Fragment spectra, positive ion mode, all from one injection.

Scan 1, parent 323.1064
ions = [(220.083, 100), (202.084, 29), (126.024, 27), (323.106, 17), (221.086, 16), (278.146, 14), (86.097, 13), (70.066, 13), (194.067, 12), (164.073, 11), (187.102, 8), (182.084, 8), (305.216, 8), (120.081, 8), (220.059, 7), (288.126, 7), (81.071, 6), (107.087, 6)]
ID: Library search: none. No formula scored well. Small ions: 120.081 C8H10N+, 86.097 C5H12N+, 81.071 C6H9+, 70.066 C4H8N+. RT 166 s.

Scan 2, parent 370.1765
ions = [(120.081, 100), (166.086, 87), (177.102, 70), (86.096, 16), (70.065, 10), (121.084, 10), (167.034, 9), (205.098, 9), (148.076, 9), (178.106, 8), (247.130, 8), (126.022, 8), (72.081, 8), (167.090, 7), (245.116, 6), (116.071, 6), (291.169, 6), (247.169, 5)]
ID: [M+H]+ of C20H23N3O4; a weak lead is Gly-Phe-Phe, NCC(=O)NC(Cc1ccccc1)C(=O)NC(Cc1ccccc1)C(=O)O or something close to it. Estimated probability 0.65. RT 166 s.
Peak formulas, by exact mass: 70.065 = C4H8N+; 72.081 = C4H10N+; 86.096 = C5H12N+; 116.071 = C5H10NO2+; 120.081 = C8H10N+; 148.076 = C9H10NO+; 166.086 = C9H12NO2+; 167.034 = C8H7O4+; 177.102 = C10H13N2O+; 205.098 = C11H13N2O2+
Possible structures for C20H23N3O4 [M+H]+ (probability): Gly-Phe-Phe, NCC(=O)NC(Cc1ccccc1)C(=O)NC(Cc1ccccc1)C(=O)O, p=65%; Phe-Gly-Phe, NC(Cc1ccccc1)C(=O)NCC(=O)NC(Cc1ccccc1)C(=O)O, p=5%; something else, p=30%

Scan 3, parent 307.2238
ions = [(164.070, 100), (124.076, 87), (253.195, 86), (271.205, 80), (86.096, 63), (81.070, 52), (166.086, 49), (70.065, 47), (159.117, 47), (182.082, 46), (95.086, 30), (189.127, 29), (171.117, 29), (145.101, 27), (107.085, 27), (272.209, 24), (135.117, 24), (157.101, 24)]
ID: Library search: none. No formula scored well. Small ions: 107.085 C8H11+, 95.086 C7H11+, 86.096 C5H12N+, 81.070 C6H9+, 70.065 C4H8N+. Possible markers: 86.096 (leucine or isoleucine immonium), 70.065 (proline immonium). RT 166 s.

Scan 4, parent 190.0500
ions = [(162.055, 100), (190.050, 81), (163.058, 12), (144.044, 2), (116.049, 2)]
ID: [M+H]+ of C10H7NO3, probably Kynurenic acid, O=C(O)c1cc(=O)c2ccccc2[nH]1. Likely class: Quinolines and derivatives. Estimated probability 0.79. RT 166 s.
Peak formulas, by exact mass: 162.055 = C9H8NO2+; 190.050 = precursor
Possible structures for C10H7NO3 [M+H]+ (probability): Kynurenic acid, O=C(O)c1cc(=O)c2ccccc2[nH]1, p=79%; 8-hydroxy-2-quinolinecarboxylic acid, O=C(O)c1ccc2cccc(O)c2n1, p=5%; something else, p=16%

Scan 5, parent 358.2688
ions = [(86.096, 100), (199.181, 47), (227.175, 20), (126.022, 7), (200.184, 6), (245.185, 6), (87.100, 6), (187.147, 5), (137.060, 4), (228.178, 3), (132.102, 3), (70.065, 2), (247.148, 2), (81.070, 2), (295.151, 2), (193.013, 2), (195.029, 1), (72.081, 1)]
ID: Ion C18H36N3O4+, likely [M+H]+ of C18H35N3O4; structure open. Estimated probability 0.98. RT 167 s.
Peak formulas, by exact mass: 86.096 = C5H12N+; 137.060 = C8H9O2+; 187.147 = C14H19+; 199.181 = C11H23N2O+; 227.175 = C12H23N2O2+; 245.185 = C12H25N2O3+
Possible structures for C18H35N3O4 [M+H]+ (probability): Leu-leu-leu, CC(C)CC(N)C(=O)NC(CC(C)C)C(=O)NC(CC(C)C)C(=O)O, p=15%; Ile-Ile-Ile, CCC(C)C(N)C(=O)NC(C(=O)NC(C(=O)O)C(C)CC)C(C)CC, p=4%; something else, p=81%

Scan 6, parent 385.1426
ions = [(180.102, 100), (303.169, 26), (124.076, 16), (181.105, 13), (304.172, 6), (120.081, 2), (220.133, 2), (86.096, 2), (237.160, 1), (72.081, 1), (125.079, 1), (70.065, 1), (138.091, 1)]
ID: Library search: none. Candidate ion formulas, none certain: C17H25N2O6S+ (score 0.32, explains 90%). RT 167 s.

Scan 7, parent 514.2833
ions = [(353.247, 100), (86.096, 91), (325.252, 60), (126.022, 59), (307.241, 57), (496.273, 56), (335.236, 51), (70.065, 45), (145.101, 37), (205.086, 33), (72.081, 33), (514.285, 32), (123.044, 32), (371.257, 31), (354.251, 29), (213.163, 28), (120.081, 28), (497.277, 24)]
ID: [M+H]+ of C26H43NO7S; a weak lead is CC(CCC(=O)NCCS(=O)(=O)O)C1CCC2C3C(O)CC4CC(O)CCC4(C)C3CC(=O)C12C or something close to it. Estimated probability 0.70. RT 168 s.
Peak formulas, by exact mass: 70.065 = C4H8N+; 72.081 = C4H10N+; 86.096 = C5H12N+; 120.081 = C8H10N+; 123.044 = C7H7O2+; 126.022 = C2H8NO3S+; 145.101 = C11H13+; 205.086 = C12H13O3+; 213.163 = C16H21+; 307.241 = C23H31+; 325.252 = C23H33O+; 335.236 = C24H31O+; 353.247 = C24H33O2+; 371.257 = C24H35O3+; 496.273 = C26H42NO6S+; 514.285 = precursor
Possible structures for C26H43NO7S [M+H]+ (probability): CC(CCC(=O)NCCS(=O)(=O)O)C1CCC2C3C(O)CC4CC(O)CCC4(C)C3CC(=O)C12C, p=23%; CC(C=CC(=O)NCCS(=O)(=O)O)C1CCC2C3C(O)C(O)C4CC(O)CCC4(C)C3CCC12C, p=4%; something else, p=73%

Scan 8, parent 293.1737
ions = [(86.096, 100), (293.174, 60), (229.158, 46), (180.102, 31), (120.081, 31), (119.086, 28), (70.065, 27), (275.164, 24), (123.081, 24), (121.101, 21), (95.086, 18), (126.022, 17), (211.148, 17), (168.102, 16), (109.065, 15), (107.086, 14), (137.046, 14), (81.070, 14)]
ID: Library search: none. No formula scored well. Losses from the precursor: H2O to 275.164, CH2O2 + H2O to 229.158. Small ions: 121.101 C9H13+, 120.081 C8H10N+, 119.086 C9H11+, 107.086 C8H11+, 95.086 C7H11+, 86.096 C5H12N+, 81.070 C6H9+, 70.065 C4H8N+. Possible markers: 120.081 (phenylalanine immonium), 86.096 (leucine or isoleucine immonium), 70.065 (proline immonium). RT 168 s.

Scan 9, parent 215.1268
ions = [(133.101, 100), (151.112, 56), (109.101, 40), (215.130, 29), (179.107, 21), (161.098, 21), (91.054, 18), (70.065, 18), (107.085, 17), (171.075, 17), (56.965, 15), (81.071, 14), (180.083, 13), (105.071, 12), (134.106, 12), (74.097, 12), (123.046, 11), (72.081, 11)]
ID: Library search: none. No formula scored well. Losses from the precursor: 2 H2O to 179.107, CH2O2 + H2O to 151.112. Small ions: 109.101 C8H13+, 107.085 C8H11+, 81.071 C6H9+, 74.097 C4H12N+, 72.081 C4H10N+, 70.065 C4H8N+. Possible markers: 70.065 (proline immonium). RT 168 s.

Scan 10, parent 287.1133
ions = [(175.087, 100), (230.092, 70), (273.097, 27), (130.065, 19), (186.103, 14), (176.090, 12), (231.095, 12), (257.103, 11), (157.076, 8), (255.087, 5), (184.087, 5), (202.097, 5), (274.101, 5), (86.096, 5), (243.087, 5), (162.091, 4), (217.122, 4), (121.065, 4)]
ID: Best ion formula, uncertain: C14H15N4O3+. Estimated probability 0.88. RT 168 s.
Peak formulas, by exact mass: 130.065 = C9H8N+; 157.076 = C10H9N2+; 175.087 = C10H11N2O+; 184.087 = C11H10N3+; 186.103 = C11H12N3+; 202.097 = C11H12N3O+; 230.092 = C12H12N3O2+; 243.087 = C12H11N4O2+; 255.087 = C13H11N4O2+; 257.103 = C13H13N4O2+; 273.097 = C13H13N4O3+

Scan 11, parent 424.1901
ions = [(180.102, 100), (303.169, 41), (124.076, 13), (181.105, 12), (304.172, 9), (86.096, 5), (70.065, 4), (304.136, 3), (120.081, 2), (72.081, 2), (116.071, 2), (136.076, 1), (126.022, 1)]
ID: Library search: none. Candidate ion formulas, none certain: C20H30N3O5S+ (score 0.23, explains 100%). Small ions: 86.096 C5H12N+. RT 168 s.

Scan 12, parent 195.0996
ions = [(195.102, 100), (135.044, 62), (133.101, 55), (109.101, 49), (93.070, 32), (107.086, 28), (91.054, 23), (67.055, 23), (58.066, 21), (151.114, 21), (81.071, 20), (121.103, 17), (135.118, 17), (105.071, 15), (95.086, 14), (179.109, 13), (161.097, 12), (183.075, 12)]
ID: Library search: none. No formula scored well. Small ions: 109.101 C8H13+, 107.086 C8H11+, 95.086 C7H11+, 91.054 C7H7+, 81.071 C6H9+, 67.055 C5H7+, 58.066 C3H8N+. Possible markers: 91.054 (benzyl or tropylium). RT 168 s.

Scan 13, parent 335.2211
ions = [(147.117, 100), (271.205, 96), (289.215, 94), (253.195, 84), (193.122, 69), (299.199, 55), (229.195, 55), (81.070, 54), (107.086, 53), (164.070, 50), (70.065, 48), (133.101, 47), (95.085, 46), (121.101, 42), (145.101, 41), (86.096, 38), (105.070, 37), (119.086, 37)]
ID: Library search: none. No formula scored well. Losses from the precursor: 2 H2O to 299.199, CH2O2 to 289.215, CH2O2 + H2O to 271.205. Small ions: 147.117 C11H15+, 145.101 C11H13+, 133.101 C10H13+, 121.101 C9H13+, 119.086 C9H11+, 107.086 C8H11+, 105.070 C8H9+, 95.085 C7H11+, 86.096 C5H12N+, 81.070 C6H9+, 70.065 C4H8N+. Possible markers: 86.096 (leucine or isoleucine immonium), 70.065 (proline immonium). RT 170 s.

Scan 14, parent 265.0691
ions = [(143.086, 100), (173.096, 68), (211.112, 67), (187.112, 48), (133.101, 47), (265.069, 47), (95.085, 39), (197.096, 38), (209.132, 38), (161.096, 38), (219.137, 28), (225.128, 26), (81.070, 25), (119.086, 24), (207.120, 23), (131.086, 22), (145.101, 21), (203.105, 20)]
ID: Ion formula C12H10N4NaO2+; adduct and structure open. Another ion of the same compound would help confirm this. Much of the strong signal is not assigned to this ion. RT 170 s.

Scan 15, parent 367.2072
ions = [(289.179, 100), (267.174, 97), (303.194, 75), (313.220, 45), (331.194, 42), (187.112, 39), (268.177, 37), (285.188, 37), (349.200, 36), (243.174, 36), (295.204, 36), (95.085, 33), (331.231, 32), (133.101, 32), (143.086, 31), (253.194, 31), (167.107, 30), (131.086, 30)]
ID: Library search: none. No formula scored well. Losses from the precursor: HCl to 331.231. Small ions: 143.086 C11H11+, 133.101 C10H13+, 131.086 C10H11+, 95.085 C7H11+. RT 170 s.

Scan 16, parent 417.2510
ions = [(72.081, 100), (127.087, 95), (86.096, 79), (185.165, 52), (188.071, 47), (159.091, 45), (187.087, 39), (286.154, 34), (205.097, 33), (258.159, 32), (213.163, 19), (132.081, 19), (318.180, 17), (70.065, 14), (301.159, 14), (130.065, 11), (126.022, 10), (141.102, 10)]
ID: [M+H]+ of C22H32N4O4; a weak lead is CC(C)CC(NC(=O)C(N)C(C)C)C(=O)NC(Cc1c[nH]c2ccccc12)C(=O)O or something close to it. Estimated probability 0.52. RT 171 s.
Peak formulas, by exact mass: 70.065 = C4H8N+; 72.081 = C4H10N+; 86.096 = C5H12N+; 127.087 = C6H11N2O+; 130.065 = C9H8N+; 132.081 = C9H10N+; 141.102 = C7H13N2O+; 159.091 = C10H11N2+; 185.165 = C10H21N2O+; 187.087 = C11H11N2O+; 188.071 = C11H10NO2+; 205.097 = C11H13N2O2+; 213.163 = C16H21+; 258.159 = C15H20N3O+; 286.154 = C16H20N3O2+; 301.159 = C20H19N3+•; 318.180 = C17H24N3O3+
Possible structures for C22H32N4O4 [M+H]+ (probability): CC(C)CC(NC(=O)C(N)C(C)C)C(=O)NC(Cc1c[nH]c2ccccc12)C(=O)O, p=14%; CCC(C)C(NC(=O)C(N)C(C)C)C(=O)NC(Cc1c[nH]c2ccccc12)C(=O)O, p=5%; something else, p=81%

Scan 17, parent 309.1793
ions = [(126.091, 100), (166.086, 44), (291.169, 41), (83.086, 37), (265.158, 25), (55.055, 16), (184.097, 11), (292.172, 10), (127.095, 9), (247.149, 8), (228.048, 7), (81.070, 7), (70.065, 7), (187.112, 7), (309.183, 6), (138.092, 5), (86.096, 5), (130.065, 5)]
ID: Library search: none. Candidate ion formulas, none certain: C16H25N2O4+ (score 0.83, explains 75%). If right, neutral C16H24N2O4, [M+H]+. Under C16H25N2O4+: peaks explained: 291.169 C16H23N2O3+, 187.112 C13H15O+, 184.097 C9H14NO3+, 166.086 C9H12NO2+, 138.092 C8H12NO+, 130.065 C9H8N+, 126.091 C7H12NO+, 86.096 C5H12N+, 83.086 C6H11+, 81.070 C6H9+, 70.065 C4H8N+, 55.055 C4H7+. Losses from the precursor: H2O to 291.169. RT 171 s.

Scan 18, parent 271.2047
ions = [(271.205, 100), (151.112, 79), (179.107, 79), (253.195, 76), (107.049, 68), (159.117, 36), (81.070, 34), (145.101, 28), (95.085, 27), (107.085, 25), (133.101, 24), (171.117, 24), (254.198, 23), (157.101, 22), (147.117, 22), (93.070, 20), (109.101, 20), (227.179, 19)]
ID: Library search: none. No formula scored well. Losses from the precursor: H2O to 253.195. Small ions: 171.117 C13H15+, 159.117 C12H15+, 157.101 C12H13+, 147.117 C11H15+, 145.101 C11H13+, 133.101 C10H13+, 109.101 C8H13+, 107.085 C8H11+, 95.085 C7H11+, 93.070 C7H9+, 81.070 C6H9+. RT 174 s.

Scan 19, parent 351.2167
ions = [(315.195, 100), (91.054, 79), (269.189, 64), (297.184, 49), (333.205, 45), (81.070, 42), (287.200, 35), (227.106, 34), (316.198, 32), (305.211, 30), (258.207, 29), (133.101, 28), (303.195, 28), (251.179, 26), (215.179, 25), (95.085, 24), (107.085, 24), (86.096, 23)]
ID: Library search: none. No formula scored well. Losses from the precursor: H2O to 333.205, 2 H2O to 315.195, 3 H2O to 297.184, CH2O2 + H2O to 287.200. Small ions: 133.101 C10H13+, 107.085 C8H11+, 95.085 C7H11+, 91.054 C7H7+, 86.096 C5H12N+, 81.070 C6H9+. Possible markers: 91.054 (benzyl or tropylium), 86.096 (leucine or isoleucine immonium). RT 174 s.

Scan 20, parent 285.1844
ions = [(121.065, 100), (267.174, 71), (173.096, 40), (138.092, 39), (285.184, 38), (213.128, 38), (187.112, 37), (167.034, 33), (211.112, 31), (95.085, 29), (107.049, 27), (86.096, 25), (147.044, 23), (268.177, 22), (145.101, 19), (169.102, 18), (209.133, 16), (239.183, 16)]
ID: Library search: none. No formula scored well. Losses from the precursor: H2O to 267.174. Small ions: 169.102 C13H13+, 145.101 C11H13+, 95.085 C7H11+, 86.096 C5H12N+. Possible markers: 86.096 (leucine or isoleucine immonium). RT 174 s.

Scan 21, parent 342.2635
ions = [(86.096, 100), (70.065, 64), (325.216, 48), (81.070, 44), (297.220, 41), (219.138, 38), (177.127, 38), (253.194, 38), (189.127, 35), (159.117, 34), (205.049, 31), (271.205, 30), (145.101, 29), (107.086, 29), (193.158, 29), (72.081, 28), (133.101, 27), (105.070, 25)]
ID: Best ion formula, uncertain: C19H36NO4+. The call may need more than this one scan. Estimated probability 0.54. RT 174 s.
Peak formulas, by exact mass: 70.065 = C4H8N+; 72.081 = C4H10N+; 81.070 = C6H9+; 86.096 = C5H12N+; 105.070 = C8H9+; 107.086 = C8H11+; 133.101 = C10H13+; 145.101 = C11H13+; 159.117 = C12H15+; 177.127 = C12H17O+; 193.158 = C13H21O+; 253.194 = C19H25+; 271.205 = C19H27O+

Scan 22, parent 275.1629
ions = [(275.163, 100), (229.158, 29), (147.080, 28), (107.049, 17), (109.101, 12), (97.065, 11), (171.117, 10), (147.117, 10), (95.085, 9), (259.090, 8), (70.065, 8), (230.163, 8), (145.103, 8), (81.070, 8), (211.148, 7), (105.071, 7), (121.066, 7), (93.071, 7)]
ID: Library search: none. No formula scored well. Losses from the precursor: CH2O2 to 229.158, CH2O2 + H2O to 211.148. Small ions: 171.117 C13H15+, 147.117 C11H15+, 109.101 C8H13+, 95.085 C7H11+, 93.071 C7H9+, 81.070 C6H9+, 70.065 C4H8N+. Possible markers: 70.065 (proline immonium). RT 174 s.

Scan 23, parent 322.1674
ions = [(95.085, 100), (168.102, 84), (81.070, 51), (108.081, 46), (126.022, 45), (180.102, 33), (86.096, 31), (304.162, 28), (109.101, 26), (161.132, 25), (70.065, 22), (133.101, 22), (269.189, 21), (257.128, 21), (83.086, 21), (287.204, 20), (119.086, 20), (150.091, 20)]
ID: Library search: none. No formula scored well. Small ions: 161.132 C12H17+, 133.101 C10H13+, 119.086 C9H11+, 109.101 C8H13+, 108.081 C7H10N+, 95.085 C7H11+, 86.096 C5H12N+, 83.086 C6H11+, 81.070 C6H9+, 70.065 C4H8N+. Possible markers: 86.096 (leucine or isoleucine immonium), 70.065 (proline immonium). RT 174 s.

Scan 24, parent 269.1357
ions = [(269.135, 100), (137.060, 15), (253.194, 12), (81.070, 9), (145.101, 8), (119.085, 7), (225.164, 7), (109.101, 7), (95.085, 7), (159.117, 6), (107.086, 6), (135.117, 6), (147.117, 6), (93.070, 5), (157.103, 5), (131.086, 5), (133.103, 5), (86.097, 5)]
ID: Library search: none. No formula scored well. Small ions: 159.117 C12H15+, 145.101 C11H13+, 131.086 C10H11+, 119.085 C9H11+, 109.101 C8H13+, 107.086 C8H11+, 95.085 C7H11+, 93.070 C7H9+, 81.070 C6H9+. RT 175 s.

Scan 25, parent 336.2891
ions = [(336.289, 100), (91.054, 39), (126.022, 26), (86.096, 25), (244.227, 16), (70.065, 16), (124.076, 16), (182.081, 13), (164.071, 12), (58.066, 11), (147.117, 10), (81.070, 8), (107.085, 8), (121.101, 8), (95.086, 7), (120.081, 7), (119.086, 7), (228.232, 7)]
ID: Ion C21H38NO2+, likely [M]+ of C21H38NO2; structure open. Estimated probability 0.80. RT 177 s.
Peak formulas, by exact mass: 58.066 = C3H8N+; 70.065 = C4H8N+; 81.070 = C6H9+; 86.096 = C5H12N+; 91.054 = C7H7+; 95.086 = C7H11+; 107.085 = C8H11+; 119.086 = C9H11+; 120.081 = C8H10N+; 121.101 = C9H13+; 124.076 = C7H10NO+; 147.117 = C11H15+; 228.232 = C14H30NO+; 244.227 = C14H30NO2+; 336.289 = precursor
Possible structures for C21H38NO2 [M]+ (probability): C[N+](C)(CCCCCCCCCCC(O)CO)Cc1ccccc1 (in silico), p=20%; something else, p=80%

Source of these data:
Organism or sample type: Mus musculus
Mass spectrometer: Q-Exactive
Preparation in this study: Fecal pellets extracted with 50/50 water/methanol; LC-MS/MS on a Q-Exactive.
Latitude and longitude as deposited: 32.84 N, 117.26 W
Material: feces
Genotype: LDLR knockout
Time: collection 3
Dose: 8 weeks
Medium: high-fat diet
Treatment: room air control
Setting: On counter
Cage: 4
Extract: 50/50 water/methanol
Project: Mouse Fecal Metabolites
Tags: Mouse, Fecal, Feces
MassIVE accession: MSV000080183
